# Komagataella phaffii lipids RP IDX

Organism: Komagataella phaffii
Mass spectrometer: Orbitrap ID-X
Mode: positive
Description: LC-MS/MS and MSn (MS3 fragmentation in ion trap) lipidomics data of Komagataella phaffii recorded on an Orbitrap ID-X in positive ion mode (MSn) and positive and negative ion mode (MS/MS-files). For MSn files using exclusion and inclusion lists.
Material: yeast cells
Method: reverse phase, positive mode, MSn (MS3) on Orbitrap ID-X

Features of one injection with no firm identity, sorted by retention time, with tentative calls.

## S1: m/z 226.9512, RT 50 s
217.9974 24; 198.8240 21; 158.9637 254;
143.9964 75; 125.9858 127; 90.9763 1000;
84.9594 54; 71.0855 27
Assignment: Reads as inorganic or metal-containing ion.

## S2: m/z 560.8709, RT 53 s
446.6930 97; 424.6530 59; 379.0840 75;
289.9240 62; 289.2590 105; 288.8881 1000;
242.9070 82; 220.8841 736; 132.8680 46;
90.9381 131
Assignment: Reads as inorganic or metal-containing ion.

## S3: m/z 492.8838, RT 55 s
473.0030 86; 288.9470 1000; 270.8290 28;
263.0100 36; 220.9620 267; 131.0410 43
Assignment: Reads as inorganic or metal-containing ion.

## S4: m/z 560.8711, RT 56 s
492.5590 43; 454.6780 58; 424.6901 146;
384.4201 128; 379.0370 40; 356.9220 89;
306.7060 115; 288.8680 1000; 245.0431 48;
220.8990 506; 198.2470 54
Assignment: Reads as inorganic or metal-containing ion.

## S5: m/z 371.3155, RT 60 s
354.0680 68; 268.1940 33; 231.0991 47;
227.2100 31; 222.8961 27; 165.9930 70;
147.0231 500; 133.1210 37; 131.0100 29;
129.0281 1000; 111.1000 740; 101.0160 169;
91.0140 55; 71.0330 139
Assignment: Ion formula probably C22H43O4+. Another ion of the same compound would help confirm this. Some main peaks are unassigned, so the spectrum may be mixed.

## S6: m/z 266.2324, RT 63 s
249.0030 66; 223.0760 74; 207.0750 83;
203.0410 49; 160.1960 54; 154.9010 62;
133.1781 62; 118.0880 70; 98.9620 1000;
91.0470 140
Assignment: Ion formula probably C13H32NO4+. Another ion of the same compound would help confirm this. Some main peaks are unassigned, so the spectrum may be mixed.

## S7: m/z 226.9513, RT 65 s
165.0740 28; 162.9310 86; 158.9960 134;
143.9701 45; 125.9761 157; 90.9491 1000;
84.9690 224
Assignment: Reads as inorganic or metal-containing ion.

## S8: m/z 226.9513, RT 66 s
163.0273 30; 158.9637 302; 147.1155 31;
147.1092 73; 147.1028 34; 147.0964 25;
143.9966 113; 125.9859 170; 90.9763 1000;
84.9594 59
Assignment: Reads as inorganic or metal-containing ion.

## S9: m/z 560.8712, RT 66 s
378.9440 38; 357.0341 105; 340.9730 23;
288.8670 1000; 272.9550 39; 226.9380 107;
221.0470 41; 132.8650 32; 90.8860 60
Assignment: Reads as inorganic or metal-containing ion.

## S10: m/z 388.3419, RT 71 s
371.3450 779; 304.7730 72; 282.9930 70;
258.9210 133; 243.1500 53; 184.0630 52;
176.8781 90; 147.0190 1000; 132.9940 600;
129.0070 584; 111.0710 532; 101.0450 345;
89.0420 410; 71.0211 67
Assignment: Ion formula probably C22H46NO4+. A better scan would help confirm this. Some main peaks are unassigned, so the spectrum may be mixed.

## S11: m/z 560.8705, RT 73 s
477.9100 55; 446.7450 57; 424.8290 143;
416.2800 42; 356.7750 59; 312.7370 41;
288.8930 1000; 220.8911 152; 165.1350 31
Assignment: Reads as inorganic or metal-containing ion.

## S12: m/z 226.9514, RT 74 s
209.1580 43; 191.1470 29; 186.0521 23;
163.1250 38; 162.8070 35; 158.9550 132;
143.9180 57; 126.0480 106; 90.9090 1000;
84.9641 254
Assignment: Reads as inorganic or metal-containing ion. A better scan would help confirm this.

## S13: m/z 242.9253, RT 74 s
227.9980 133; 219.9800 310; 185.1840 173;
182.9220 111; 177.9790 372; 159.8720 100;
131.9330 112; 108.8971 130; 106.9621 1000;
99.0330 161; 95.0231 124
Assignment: Reads as inorganic or metal-containing ion.

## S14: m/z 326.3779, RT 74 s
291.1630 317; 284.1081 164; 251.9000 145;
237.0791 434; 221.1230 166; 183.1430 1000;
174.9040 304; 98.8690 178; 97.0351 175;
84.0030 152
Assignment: Ion formula probably C22H48N+.

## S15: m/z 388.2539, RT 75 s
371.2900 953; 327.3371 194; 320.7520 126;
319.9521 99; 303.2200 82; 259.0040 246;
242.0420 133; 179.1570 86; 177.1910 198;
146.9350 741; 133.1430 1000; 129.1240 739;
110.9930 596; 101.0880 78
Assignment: The ion is C16H38NO9+. A better scan would help confirm this. Some main peaks are unassigned, so the spectrum may be mixed.

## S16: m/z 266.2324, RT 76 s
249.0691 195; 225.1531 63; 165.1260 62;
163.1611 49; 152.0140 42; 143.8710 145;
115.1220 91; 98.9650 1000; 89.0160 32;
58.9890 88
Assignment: The ion is C13H32NO4+. Another ion of the same compound would help confirm this. Some main peaks are unassigned, so the spectrum may be mixed.

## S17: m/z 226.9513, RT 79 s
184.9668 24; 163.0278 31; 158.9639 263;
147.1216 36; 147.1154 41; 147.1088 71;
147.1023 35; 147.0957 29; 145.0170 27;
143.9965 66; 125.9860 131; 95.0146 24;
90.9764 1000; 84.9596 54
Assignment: Reads as inorganic or metal-containing ion. A better scan would help confirm this.

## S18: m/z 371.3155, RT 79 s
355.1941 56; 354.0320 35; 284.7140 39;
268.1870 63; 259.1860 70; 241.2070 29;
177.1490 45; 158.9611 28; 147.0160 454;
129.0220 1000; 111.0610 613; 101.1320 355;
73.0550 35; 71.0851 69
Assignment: The ion is C22H43O4+. A better scan would help confirm this. Some main peaks are unassigned, so the spectrum may be mixed.

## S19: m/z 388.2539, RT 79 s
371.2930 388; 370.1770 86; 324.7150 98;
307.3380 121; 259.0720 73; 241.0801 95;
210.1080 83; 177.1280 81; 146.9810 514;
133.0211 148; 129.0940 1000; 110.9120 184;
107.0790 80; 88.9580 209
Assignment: The ion is C16H38NO9+. A better scan would help confirm this. Some main peaks are unassigned, so the spectrum may be mixed.

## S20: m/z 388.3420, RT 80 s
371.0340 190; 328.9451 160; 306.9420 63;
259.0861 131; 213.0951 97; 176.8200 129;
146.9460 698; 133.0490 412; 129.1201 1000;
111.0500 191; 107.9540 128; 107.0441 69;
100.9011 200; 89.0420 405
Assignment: The ion is C22H46NO4+. Another ion of the same compound would help confirm this. Some main peaks are unassigned, so the spectrum may be mixed.

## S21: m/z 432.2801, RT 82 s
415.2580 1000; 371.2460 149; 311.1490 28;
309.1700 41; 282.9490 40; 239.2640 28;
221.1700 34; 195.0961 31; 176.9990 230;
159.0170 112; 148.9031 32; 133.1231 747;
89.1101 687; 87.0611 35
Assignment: The ion is C18H42NO10+. A better scan would help confirm this.

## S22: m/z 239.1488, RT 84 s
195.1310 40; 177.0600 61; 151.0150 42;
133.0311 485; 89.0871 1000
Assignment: The ion is C10H23O6+. A better scan would help confirm this. Some main peaks are unassigned, so the spectrum may be mixed.

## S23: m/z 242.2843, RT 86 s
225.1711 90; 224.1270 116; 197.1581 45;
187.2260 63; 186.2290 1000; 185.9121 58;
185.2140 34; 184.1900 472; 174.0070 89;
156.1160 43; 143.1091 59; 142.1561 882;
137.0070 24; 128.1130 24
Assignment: Ion formula probably C16H36N+. A better scan would help confirm this. Some main peaks are unassigned, so the spectrum may be mixed.

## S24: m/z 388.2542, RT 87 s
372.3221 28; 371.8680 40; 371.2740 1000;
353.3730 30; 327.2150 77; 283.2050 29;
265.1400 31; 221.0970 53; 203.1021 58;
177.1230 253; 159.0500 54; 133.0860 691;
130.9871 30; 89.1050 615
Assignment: The ion is C16H38NO9+. A better scan would help confirm this. Some main peaks are unassigned, so the spectrum may be mixed.

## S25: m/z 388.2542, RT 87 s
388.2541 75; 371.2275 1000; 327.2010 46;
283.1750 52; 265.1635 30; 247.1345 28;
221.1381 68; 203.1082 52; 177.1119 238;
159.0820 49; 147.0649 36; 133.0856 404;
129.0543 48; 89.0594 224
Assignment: [M+NH4]+ of C16H34O9, probably Octaethylene glycol, OCCOCCOCCOCCOCCOCCOCCOCCO. Class: Organooxygen compounds.
Possible structures for C16H34O9 [M+NH4]+ (probability): Octaethylene glycol, OCCOCCOCCOCCOCCOCCOCCOCCO, p=0.90; other, p=0.10
Peaks: 89.0594 C4H9O2+ (*CCOCCO); 129.0543 C6H9O3+; 133.0856 C6H13O3+ (*CCOCCOCCO); 177.1119 C8H17O4+ (*CCOCCOCCOCCO); 283.1750 C12H27O7+ (*OCCOCCOCCOCCOCCOCCO); 327.2010 C14H31O8+ (*OCCOCCOCCOCCOCCOCCOCCO); 371.2275 C16H35O9+ (loss of NH3); 388.2541 C16H38NO9+ (precursor)

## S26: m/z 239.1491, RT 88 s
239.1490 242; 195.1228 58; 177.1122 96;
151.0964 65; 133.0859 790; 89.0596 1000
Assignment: [M+H]+ of C10H22O6, probably pentaethylene glycol, OCCOCCOCCOCCOCCO. Class: Organooxygen compounds.
Possible structures for C10H22O6 [M+H]+ (probability): pentaethylene glycol, OCCOCCOCCOCCOCCO, p=0.90; other, p=0.10
Peaks: 89.0596 C4H9O2+ (*CCOCCO); 133.0859 C6H13O3+ (*CCOCCOCCO); 151.0964 C6H15O4+ (*OCCOCCOCCO); 177.1122 C8H17O4+ (*CCOCCOCCOCCO); 195.1228 C8H19O5+ (loss of C2H4O); 239.1490 C10H23O6+ (precursor)

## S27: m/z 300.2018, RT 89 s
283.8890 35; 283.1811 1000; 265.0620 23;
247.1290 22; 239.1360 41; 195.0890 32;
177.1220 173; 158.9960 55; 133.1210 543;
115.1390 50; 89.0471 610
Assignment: The ion is C12H30NO7+. A better scan would help confirm this.

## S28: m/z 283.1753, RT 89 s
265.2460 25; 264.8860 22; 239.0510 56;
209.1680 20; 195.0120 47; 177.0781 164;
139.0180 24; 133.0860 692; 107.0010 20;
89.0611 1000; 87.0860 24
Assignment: The ion is C12H27O7+. A better scan would help confirm this.

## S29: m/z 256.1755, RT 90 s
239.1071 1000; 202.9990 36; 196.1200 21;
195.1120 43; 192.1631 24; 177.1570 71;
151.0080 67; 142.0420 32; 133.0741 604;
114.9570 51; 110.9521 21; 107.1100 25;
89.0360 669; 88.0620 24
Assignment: The ion is C10H26NO6+. A better scan would help confirm this. Some main peaks are unassigned, so the spectrum may be mixed.
